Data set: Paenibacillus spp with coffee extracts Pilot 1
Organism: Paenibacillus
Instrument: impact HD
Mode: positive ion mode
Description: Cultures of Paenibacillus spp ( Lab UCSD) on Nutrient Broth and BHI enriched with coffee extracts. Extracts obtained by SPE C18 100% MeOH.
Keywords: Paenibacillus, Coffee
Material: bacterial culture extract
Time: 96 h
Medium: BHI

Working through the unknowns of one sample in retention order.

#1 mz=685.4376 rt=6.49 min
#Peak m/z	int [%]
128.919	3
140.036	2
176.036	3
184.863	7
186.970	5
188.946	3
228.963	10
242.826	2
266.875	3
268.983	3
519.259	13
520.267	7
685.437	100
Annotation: Ion formula C42H63NaO4P+; adduct and structure open. Another ion of the same compound would help confirm this.

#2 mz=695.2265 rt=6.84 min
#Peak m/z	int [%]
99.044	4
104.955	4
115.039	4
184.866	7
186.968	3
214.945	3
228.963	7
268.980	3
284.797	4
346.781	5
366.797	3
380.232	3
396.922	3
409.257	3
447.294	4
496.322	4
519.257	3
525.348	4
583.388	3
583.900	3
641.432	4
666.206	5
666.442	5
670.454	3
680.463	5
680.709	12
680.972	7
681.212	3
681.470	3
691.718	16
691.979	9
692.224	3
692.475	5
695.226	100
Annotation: No annotation.

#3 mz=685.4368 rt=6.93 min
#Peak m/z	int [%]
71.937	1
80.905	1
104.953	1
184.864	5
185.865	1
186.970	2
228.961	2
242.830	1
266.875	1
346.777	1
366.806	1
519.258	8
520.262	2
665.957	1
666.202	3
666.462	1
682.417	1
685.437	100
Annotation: Tentative composition C42H63NaO4P+. Another ion of the same compound would help confirm this.

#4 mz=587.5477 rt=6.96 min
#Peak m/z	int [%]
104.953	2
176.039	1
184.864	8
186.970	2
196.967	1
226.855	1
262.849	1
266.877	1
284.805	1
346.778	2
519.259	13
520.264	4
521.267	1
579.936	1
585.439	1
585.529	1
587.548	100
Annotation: Reads as inorganic or metal-containing ion. This scan alone may not settle the call. Confidence 0.78.

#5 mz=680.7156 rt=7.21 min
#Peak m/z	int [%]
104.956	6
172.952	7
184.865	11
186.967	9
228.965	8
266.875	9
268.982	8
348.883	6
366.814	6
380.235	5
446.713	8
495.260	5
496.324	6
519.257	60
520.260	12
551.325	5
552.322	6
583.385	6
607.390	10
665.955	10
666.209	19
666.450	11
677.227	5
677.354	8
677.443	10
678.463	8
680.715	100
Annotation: Reads as inorganic or metal-containing ion. This scan alone may not settle the call. Confidence 0.78.

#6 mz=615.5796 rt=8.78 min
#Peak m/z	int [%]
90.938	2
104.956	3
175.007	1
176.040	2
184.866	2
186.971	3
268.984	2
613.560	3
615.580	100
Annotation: Reads as inorganic or metal-containing ion. Confidence 0.80.

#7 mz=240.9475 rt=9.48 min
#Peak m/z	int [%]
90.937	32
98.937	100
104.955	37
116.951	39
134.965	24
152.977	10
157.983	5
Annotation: Reads as inorganic or metal-containing ion. Confidence 0.80.

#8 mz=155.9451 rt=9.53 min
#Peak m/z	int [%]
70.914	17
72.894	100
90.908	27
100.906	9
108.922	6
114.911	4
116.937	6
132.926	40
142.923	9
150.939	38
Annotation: Reads as inorganic or metal-containing ion. Confidence 0.80.

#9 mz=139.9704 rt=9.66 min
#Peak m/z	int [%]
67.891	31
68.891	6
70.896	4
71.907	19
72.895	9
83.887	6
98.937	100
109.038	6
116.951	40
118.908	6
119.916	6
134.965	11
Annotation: Reads as inorganic or metal-containing ion. Confidence 0.80.

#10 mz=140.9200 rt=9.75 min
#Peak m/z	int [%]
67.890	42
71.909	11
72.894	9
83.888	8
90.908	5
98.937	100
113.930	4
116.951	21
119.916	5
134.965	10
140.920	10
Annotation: Reads as inorganic or metal-containing ion. Confidence 0.80.

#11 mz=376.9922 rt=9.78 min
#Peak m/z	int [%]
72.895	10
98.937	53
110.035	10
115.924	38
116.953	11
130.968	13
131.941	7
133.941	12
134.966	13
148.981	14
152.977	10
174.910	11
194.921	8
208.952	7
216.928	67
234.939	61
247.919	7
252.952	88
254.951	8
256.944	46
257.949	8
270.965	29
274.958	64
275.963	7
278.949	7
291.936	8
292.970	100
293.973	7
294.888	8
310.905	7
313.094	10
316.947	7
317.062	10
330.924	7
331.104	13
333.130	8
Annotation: Reads as inorganic or metal-containing ion. Confidence 0.80.

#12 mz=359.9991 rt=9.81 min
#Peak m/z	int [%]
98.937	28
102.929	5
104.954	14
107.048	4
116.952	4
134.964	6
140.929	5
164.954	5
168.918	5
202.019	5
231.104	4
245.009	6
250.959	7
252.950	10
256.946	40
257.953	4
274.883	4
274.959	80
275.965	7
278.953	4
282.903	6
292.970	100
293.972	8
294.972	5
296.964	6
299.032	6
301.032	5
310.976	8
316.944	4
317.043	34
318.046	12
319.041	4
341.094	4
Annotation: Reads as inorganic or metal-containing ion. Confidence 0.80.

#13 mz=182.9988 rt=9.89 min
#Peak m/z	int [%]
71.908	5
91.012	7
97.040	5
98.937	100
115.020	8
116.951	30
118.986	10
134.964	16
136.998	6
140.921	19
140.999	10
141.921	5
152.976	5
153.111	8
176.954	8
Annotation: Reads as inorganic or metal-containing ion. Confidence 0.80.
